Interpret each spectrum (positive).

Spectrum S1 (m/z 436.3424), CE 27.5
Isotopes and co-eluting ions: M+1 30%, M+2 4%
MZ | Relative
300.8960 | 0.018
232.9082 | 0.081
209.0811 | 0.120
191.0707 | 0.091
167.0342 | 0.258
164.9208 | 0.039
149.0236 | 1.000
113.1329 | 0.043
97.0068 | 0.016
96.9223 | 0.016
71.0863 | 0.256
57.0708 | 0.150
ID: C26H46NO4+; most likely C26H42O4 as [M+NH4]+. No structure assigned. Class: Benzene and substituted derivatives. Estimated probability 0.91. Observed at 290 s.
Assigned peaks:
m/z 57.0708 C4H9+
m/z 71.0863 C5H11+
m/z 113.1329 C8H17+
m/z 149.0236 C8H5O3+
m/z 167.0342 C8H7O4+
m/z 191.0707 C11H11O3+
m/z 209.0811 C11H13O4+
Possible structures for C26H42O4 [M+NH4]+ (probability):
Dinonyl phthalate, CCCCCCCCCOC(=O)c1ccccc1C(=O)OCCCCCCCCC: 0.11
Octyl decyl phthalate, CCCCCCCCCCOC(=O)c1ccccc1C(=O)OCCCCCCCC: 0.05
1-O-heptyl 2-O-undecyl benzene-1,2-dicarboxylate, CCCCCCCCCCCOC(=O)c1ccccc1C(=O)OCCCCCCC: 0.04
bis(2-ethylheptyl) benzene-1,2-dicarboxylate, CCCCCC(CC)COC(=O)c1ccccc1C(=O)OCC(CC)CCCCC: 0.03
something else: 0.77

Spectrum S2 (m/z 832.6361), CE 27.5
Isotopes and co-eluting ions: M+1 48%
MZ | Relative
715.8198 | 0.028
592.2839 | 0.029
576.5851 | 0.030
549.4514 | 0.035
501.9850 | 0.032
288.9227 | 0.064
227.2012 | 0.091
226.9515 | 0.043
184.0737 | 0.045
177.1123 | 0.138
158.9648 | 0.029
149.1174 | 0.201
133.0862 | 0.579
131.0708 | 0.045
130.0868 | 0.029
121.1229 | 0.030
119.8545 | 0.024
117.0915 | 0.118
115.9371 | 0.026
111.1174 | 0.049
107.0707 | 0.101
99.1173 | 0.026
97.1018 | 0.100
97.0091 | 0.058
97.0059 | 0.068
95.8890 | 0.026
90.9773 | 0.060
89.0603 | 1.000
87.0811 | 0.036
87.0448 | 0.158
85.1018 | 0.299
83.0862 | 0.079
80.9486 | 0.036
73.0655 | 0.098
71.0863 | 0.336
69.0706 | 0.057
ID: [M+NH4]+ of C42H86O14; a weak lead is CCCCCCCCCCCCCCCCOCCOCCOCCOCCOCCOCCOCCOCCOCCOCCOCCOCCOCCO or something close to it. Class: Organooxygen compounds. Estimated probability 0.55. Observed at 290 s.
Assigned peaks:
m/z 69.0706 C5H9+
m/z 71.0863 C5H11+
m/z 73.0655 C4H9O+
m/z 83.0862 C6H11+
m/z 85.1018 C6H13+
m/z 87.0448 C4H7O2+
m/z 89.0603 C4H9O2+
m/z 97.1018 C7H13+
m/z 107.0707 C4H11O3+
m/z 111.1174 C8H15+
m/z 117.0915 C6H13O2+
m/z 131.0708 C6H11O3+
m/z 133.0862 C6H13O3+
m/z 149.1174 C7H17O3+
m/z 177.1123 C8H17O4+
m/z 227.2012 C14H27O2+
Possible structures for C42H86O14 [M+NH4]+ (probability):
CCCCCCCCCCCCCCCCOCCOCCOCCOCCOCCOCCOCCOCCOCCOCCOCCOCCOCCO: 0.55
something else: 0.45

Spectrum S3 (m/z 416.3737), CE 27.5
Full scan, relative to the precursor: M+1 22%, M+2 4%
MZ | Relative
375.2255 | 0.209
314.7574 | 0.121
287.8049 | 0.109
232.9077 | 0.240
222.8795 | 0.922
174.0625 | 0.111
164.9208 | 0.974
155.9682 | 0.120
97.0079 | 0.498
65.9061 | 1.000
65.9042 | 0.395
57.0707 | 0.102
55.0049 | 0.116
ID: Ion formula probably C24H50NO4+. A better scan would help confirm this. Much of the strong signal is not assigned to this ion. Observed at 291 s.

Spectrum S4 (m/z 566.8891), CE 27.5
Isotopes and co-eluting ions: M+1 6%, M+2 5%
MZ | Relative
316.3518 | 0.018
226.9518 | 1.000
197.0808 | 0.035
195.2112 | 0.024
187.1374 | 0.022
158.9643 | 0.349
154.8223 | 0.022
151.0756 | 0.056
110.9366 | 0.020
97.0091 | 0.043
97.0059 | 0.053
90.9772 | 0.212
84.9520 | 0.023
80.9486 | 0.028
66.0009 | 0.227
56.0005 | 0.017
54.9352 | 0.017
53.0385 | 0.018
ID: Reads as inorganic or metal-containing ion. Estimated probability 0.80. Observed at 291 s.

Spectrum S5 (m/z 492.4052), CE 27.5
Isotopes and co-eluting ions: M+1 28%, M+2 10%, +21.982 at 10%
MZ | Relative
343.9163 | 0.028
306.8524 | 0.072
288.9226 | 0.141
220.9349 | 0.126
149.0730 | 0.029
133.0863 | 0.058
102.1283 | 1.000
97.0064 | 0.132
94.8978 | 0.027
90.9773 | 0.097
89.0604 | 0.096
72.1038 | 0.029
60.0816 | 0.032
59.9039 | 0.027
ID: Ion formula probably C30H54NO4+. Estimated probability 0.82. Observed at 291 s.
Assigned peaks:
m/z 102.1283 C6H16N+

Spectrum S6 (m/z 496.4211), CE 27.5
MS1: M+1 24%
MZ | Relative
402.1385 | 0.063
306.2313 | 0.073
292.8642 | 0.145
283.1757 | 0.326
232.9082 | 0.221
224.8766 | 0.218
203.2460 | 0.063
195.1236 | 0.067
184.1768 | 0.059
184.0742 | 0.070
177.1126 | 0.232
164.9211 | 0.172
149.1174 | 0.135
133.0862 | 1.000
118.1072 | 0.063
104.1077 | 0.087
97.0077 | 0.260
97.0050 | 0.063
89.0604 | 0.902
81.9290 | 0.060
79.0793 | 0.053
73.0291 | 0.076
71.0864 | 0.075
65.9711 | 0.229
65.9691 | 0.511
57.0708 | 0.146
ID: C26H58NO7+; most likely C26H54O7 as [M+NH4]+. No structure assigned. Estimated probability 0.89. Observed at 292 s.
Assigned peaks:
m/z 57.0708 C4H9+
m/z 71.0864 C5H11+
m/z 73.0291 C3H5O2+
m/z 149.1174 C7H17O3+
m/z 195.1236 C8H19O5+
m/z 283.1757 C12H27O7+
Possible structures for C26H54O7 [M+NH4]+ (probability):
3,6,9,12,15,18-Hexaoxadotriacontan-1-ol, CCCCCCCCCCCCCCOCCOCCOCCOCCOCCOCCO: 0.30
CCCCCCCCCCCCC(C)OCCOCCOCCOCCOCCOCCO (in silico): 0.05
something else: 0.65

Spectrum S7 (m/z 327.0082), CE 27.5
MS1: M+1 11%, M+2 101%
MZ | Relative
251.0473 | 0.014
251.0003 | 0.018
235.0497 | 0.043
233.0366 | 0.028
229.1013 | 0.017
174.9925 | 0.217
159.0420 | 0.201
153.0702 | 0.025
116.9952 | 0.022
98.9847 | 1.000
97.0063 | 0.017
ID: Ion formula probably C9H19Cl3O4P+. Observed at 293 s.

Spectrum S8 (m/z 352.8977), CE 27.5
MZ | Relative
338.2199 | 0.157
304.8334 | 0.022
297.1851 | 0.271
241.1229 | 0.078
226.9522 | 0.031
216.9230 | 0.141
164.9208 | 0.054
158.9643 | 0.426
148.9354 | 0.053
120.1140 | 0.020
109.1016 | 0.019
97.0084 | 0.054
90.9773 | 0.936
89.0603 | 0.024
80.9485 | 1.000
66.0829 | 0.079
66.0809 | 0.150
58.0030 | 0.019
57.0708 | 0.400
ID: Reads as inorganic or metal-containing ion. Estimated probability 0.80. The spectrum may be mixed. Observed at 293 s.

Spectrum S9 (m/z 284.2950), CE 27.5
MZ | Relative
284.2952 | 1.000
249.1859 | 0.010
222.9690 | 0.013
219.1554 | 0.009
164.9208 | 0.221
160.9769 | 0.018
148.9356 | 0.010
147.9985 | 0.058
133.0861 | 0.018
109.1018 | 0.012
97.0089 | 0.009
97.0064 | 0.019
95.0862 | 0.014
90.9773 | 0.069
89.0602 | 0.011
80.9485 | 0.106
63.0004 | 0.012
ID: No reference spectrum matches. No confident formula. The spectrum may be mixed. Observed at 294 s.

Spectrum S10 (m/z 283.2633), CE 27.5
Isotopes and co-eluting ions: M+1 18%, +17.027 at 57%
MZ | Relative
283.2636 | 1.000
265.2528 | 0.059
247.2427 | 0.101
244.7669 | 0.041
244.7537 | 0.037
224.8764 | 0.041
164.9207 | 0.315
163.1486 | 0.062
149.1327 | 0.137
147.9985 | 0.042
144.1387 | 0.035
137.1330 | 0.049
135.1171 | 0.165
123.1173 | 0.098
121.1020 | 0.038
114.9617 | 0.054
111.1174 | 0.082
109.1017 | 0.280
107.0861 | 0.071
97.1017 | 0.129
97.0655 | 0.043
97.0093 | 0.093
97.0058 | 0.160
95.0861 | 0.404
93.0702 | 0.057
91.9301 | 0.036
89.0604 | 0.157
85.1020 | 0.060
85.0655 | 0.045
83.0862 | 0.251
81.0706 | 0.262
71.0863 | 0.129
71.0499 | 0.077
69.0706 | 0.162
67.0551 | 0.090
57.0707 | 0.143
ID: C18H35O2+; most likely C18H34O2 as [M+H]+. No structure assigned. Estimated probability 0.78. Observed at 294 s.
Assigned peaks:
m/z 57.0707 C4H9+
m/z 67.0551 C5H7+
m/z 69.0706 C5H9+
m/z 71.0499 C4H7O+
m/z 71.0863 C5H11+
m/z 81.0706 C6H9+
m/z 83.0862 C6H11+
m/z 85.0655 C5H9O+
m/z 85.1020 C6H13+
m/z 93.0702 C7H9+
m/z 95.0861 C7H11+
m/z 97.0655 C6H9O+
m/z 97.1017 C7H13+
m/z 107.0861 C8H11+
m/z 109.1017 C8H13+
m/z 111.1174 C8H15+
m/z 121.1020 C9H13+
m/z 123.1173 C9H15+
m/z 135.1171 C10H15+
m/z 137.1330 C10H17+
m/z 149.1327 C11H17+
m/z 247.2427 C18H31+ loss of 2 H2O
m/z 265.2528 C18H33O+ loss of H2O
m/z 283.2636 precursor

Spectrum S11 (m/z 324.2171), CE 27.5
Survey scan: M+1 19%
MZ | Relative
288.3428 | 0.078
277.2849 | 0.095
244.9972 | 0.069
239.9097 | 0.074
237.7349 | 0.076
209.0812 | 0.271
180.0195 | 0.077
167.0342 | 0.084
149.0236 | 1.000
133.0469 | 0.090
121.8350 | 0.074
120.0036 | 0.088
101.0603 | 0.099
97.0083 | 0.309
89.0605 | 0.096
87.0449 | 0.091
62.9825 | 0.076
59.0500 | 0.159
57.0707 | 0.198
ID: C18H30NO4+; most likely C18H26O4 as [M+NH4]+. No structure assigned. Class: Benzene and substituted derivatives. Estimated probability 0.72. Observed at 296 s.
Assigned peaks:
m/z 57.0707 C4H9+
m/z 59.0500 C3H7O+
m/z 87.0449 C4H7O2+
m/z 101.0603 C5H9O2+
m/z 149.0236 C8H5O3+
m/z 167.0342 C8H7O4+
m/z 209.0812 C11H13O4+
Possible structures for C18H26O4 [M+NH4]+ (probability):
2-O-heptyl 1-O-propyl benzene-1,2-dicarboxylate, CCCCCCCOC(=O)c1ccccc1C(=O)OCCC: 0.16
CCCOC(=O)c1ccccc1C(=O)OC(C(C)C)C(C)C: 0.06
4-O-heptyl 1-O-propyl benzene-1,4-dicarboxylate, CCCCCCCOC(=O)c1ccc(C(=O)OCCC)cc1: 0.05
3-O-heptyl 1-O-propyl benzene-1,3-dicarboxylate, CCCCCCCOC(=O)c1cccc(C(=O)OCCC)c1: 0.03
something else: 0.70

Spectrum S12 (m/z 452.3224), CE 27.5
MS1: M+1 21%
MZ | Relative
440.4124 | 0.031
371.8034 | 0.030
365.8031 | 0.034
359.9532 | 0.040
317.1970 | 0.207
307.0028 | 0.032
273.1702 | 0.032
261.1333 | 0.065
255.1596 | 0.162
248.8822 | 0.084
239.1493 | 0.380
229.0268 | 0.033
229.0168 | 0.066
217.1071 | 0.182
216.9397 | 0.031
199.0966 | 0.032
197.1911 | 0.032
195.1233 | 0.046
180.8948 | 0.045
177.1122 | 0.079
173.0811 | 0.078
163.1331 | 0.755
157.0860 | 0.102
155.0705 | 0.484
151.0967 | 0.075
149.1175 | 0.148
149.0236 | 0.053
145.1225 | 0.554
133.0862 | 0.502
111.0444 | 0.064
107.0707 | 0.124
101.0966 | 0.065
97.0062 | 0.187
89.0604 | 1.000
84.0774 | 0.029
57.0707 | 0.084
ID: [M+NH4]+ of C22H42O8, probably Bis[2-(2-butoxyethoxy)ethyl] hexandioate, CCCCOCCOCCOC(=O)CCCCC(=O)OCCOCCOCCCC. Estimated probability 0.71. Observed at 296 s.
Assigned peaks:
m/z 57.0707 C4H9+ (piece *CCCC)
m/z 89.0604 C4H9O2+
m/z 101.0966 C6H13O+ (piece *CCOCCCC)
m/z 107.0707 C4H11O3+
m/z 111.0444 C6H7O2+
m/z 133.0862 C6H13O3+
m/z 145.1225 C8H17O2+ (piece *CCOCCOCCCC)
m/z 149.0236 C8H5O3+
m/z 149.1175 C7H17O3+
m/z 151.0967 C6H15O4+
m/z 155.0705 C8H11O3+
m/z 157.0860 C8H13O3+
m/z 163.1331 C8H19O3+ (piece *OCCOCCOCCCC)
m/z 173.0811 C8H13O4+
m/z 177.1122 C8H17O4+
m/z 195.1233 C8H19O5+
m/z 217.1071 C10H17O5+
m/z 239.1493 C10H23O6+
Possible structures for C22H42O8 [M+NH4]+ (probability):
Bis[2-(2-butoxyethoxy)ethyl] hexandioate, CCCCOCCOCCOC(=O)CCCCC(=O)OCCOCCOCCCC: 0.71
something else: 0.29

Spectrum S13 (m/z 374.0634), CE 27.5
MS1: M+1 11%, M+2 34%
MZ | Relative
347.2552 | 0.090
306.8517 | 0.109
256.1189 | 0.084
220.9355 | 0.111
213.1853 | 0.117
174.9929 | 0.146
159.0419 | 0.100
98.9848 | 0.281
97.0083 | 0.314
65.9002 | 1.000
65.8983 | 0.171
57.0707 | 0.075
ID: Reads as inorganic or metal-containing ion. A better scan would help confirm this. Estimated probability 0.78. Observed at 299 s.

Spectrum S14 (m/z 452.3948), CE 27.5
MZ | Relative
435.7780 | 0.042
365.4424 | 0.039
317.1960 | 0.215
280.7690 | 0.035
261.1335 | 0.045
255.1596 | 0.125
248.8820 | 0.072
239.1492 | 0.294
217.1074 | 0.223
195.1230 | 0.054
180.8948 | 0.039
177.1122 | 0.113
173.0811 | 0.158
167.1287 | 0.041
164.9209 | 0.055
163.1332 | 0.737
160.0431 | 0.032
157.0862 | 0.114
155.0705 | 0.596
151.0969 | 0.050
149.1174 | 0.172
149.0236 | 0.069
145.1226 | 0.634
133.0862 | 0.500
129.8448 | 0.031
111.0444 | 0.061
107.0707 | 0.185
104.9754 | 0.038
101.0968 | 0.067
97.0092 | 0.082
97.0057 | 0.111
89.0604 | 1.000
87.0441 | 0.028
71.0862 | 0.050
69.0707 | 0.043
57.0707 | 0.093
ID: C24H54NO6+; most likely C24H50O6 as [M+NH4]+. No structure assigned. Estimated probability 0.78. The spectrum may be mixed. Observed at 302 s.
Assigned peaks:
m/z 57.0707 C4H9+
m/z 69.0707 C5H9+
m/z 71.0862 C5H11+
m/z 101.0968 C6H13O+
m/z 107.0707 C4H11O3+
m/z 111.0444 C6H7O2+
m/z 145.1226 C8H17O2+
m/z 149.1174 C7H17O3+
m/z 151.0969 C6H15O4+
m/z 155.0705 C8H11O3+
m/z 157.0862 C8H13O3+
m/z 163.1332 C8H19O3+
m/z 173.0811 C8H13O4+
m/z 195.1230 C8H19O5+
m/z 239.1492 C10H23O6+
Possible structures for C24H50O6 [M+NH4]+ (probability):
CCCCCCCCCCCCCCOCCOCCOCCOCCOCCO: 0.19
CCCCCCCCCCOCCOCCOCCOCCOCCOCCCC: 0.09
something else: 0.72

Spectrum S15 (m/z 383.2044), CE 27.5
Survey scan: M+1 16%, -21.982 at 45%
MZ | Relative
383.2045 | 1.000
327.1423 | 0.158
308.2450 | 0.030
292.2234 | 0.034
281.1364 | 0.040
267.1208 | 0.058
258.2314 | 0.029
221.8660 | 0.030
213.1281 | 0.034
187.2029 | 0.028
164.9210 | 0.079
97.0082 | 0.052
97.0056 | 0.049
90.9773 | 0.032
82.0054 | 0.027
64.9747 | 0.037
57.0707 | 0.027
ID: [M+Na]+ of C18H32O7, probably Tributyl citrate, CCCCOC(=O)CC(O)(CC(=O)OCCCC)C(=O)OCCCC. Estimated probability 0.71. Observed at 302 s.
Assigned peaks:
m/z 57.0707 C4H9+ (piece *CCCC)
m/z 82.0054 C4H2O2+•
m/z 213.1281 C15H17O+
m/z 267.1208 C12H20NaO5+
m/z 281.1364 C13H22NaO5+
m/z 327.1423 C14H24NaO7+ loss of C4H8
m/z 383.2045 precursor
Possible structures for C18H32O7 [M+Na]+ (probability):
Tributyl citrate, CCCCOC(=O)CC(O)(CC(=O)OCCCC)C(=O)OCCCC: 0.71
something else: 0.29

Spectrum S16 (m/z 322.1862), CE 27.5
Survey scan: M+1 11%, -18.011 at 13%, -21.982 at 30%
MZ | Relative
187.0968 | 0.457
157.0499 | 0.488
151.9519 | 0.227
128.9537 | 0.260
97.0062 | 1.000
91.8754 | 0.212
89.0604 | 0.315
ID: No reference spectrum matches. No confident formula. Small ions: 89.0604 C4H9O2+. Often a marker: 89.0604 (polyethylene glycol unit); isomers are possible. Observed at 303 s.

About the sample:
Source: Homo sapiens
Acquired on: Thermo Q Exactive Orbitrap
Run details: strain: TERT-hWA; method: ACN phase; reversed phase C18; positive mode; extract: ACN phase; treatment: adipogenic differentiation cocktail; material: Adipocyte spheroids; time: day 0
Title: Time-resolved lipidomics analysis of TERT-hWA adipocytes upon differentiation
